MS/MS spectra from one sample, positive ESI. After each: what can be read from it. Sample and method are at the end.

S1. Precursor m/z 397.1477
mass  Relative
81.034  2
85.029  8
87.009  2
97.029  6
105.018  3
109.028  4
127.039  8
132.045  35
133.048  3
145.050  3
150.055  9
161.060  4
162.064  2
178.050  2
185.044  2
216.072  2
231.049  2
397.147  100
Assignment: Ion formula probably C17H26NaO9+. This scan alone may not settle the call. RT = 1.9 min

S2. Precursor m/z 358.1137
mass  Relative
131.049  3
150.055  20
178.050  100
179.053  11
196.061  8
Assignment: [M+H]+ of C15H19NO9; probably HMBOA + O-Hex, COc1ccc2c(c1)OC(OC1OC(CO)C(O)C(O)C1O)C(=O)N2 or a near isomer. (p = 0.75). RT = 1.9 min.
Fragment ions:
150.055 C8H8NO2+
178.050 C9H8NO3+ loss of C6H12O6
196.061 C9H10NO4+ loss of C6H10O5
Chance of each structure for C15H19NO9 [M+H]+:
HMBOA + O-Hex, COc1ccc2c(c1)OC(OC1OC(CO)C(O)C(O)C1O)C(=O)N2 75%
COc1ccc2c(c1)OC(C1OC(CO)C(O)C(O)C1O)C(=O)N2O 3%
other 22%

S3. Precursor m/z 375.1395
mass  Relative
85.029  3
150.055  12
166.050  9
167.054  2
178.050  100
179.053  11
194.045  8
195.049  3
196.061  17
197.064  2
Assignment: [M+NH4]+ of C15H19NO9; probably HMBOA + O-Hex, COc1ccc2c(c1)OC(OC1OC(CO)C(O)C(O)C1O)C(=O)N2 or a near isomer. (p = 0.70). RT = 2.0 min.
Fragment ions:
150.055 C8H8NO2+
166.050 C8H8NO3+
178.050 C9H8NO3+ loss of C6H15NO6
194.045 C9H8NO4+ loss of C6H15NO5
196.061 C9H10NO4+ loss of C6H13NO5
Chance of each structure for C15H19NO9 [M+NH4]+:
HMBOA + O-Hex, COc1ccc2c(c1)OC(OC1OC(CO)C(O)C(O)C1O)C(=O)N2 70%
CON1C(=O)C(OC2OC(CO)C(O)C(O)C2O)Oc2ccccc21 5%
COc1ccc2c(c1)OC(C1OC(CO)C(O)C(O)C1O)C(=O)N2O 4%
other 21%

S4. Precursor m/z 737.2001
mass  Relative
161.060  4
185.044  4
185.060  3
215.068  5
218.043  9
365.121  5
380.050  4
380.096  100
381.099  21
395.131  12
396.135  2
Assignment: Ion formula probably C30H38N2NaO18+. (p = 0.66). RT = 2.0 min.
Fragment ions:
215.068 C11H12NaO3+
218.043 C9H9NNaO4+

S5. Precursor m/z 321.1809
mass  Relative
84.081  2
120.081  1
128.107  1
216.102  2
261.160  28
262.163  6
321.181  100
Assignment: Ion formula probably C15H26N2NaO4+. Another ion of the same compound would help confirm this. (p = 0.54). RT = 2.0 min.
Fragment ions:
84.081 C5H10N+
216.102 C13H14NO2+ loss of C2H12NNaO2
261.160 C15H21N2O2+ loss of H5NaO2
321.181 C15H26N2NaO4+ (precursor)

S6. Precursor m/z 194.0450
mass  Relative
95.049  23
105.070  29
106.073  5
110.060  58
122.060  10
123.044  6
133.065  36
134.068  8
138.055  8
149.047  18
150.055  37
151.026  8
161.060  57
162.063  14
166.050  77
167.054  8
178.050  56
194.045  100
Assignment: The ion is C9H8NO4+. (p = 0.90). RT = 2.0 min.
Fragment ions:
95.049 C6H7O+ loss of C3HNO3
110.060 C6H8NO+ loss of C3O3
122.060 C7H8NO+ loss of C2O3
123.044 C7H7O2+ loss of C2HNO2
138.055 C7H8NO2+ loss of C2O2
149.047 C8H7NO2+•
150.055 C8H8NO2+ loss of CO2
151.026 C7H5NO3+•
166.050 C8H8NO3+ loss of CO
194.045 C9H8NO4+ (precursor)
Chance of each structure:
DIMBOA, COc1ccc2c(c1)OC(O)C(=O)N2O as [M+H-H2O]+ 30%
6-methoxy-2-oxo-1,3-benzoxazole-3-carbaldehyde, COc1ccc2c(c1)oc(=O)n2C=O as [M+H]+ 5%
other 65%

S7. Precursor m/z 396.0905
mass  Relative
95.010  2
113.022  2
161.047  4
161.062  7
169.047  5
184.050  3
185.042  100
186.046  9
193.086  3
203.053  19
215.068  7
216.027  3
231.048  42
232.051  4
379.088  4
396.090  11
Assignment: [M+Na]+ of C15H19NO10; probably DIMBOA + O-Hex, COc1ccc2c(c1)OC(OC1OC(CO)C(O)C(O)C1O)C(=O)N2O or a near isomer. (p = 0.84). RT = 2.0 min.
Fragment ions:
169.047 C6H10NaO4+
185.042 C6H10NaO5+
203.053 C6H12NaO6+ loss of C9H7NO4
215.068 C11H12NaO3+ loss of C4H7NO7
231.048 C7H12NaO7+ loss of C8H7NO3
396.090 C15H19NNaO10+ (precursor)
Chance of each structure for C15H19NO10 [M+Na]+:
DIMBOA + O-Hex, COc1ccc2c(c1)OC(OC1OC(CO)C(O)C(O)C1O)C(=O)N2O 84%
other 16%

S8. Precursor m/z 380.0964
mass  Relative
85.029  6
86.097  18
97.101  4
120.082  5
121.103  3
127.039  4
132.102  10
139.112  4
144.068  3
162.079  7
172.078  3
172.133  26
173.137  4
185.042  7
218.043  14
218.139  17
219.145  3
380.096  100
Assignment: Ion formula probably C15H19NNaO9+. This scan alone may not settle the call. RT = 2.0 min

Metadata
Organism: Zea mays
Instrument: Q-Exactive
Preparation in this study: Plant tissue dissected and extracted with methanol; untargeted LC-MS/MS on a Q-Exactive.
Sample: extract: methanol; material: corn plant tissue; treatment: untreated control
Dataset: Corn-Bacillus Interaction V
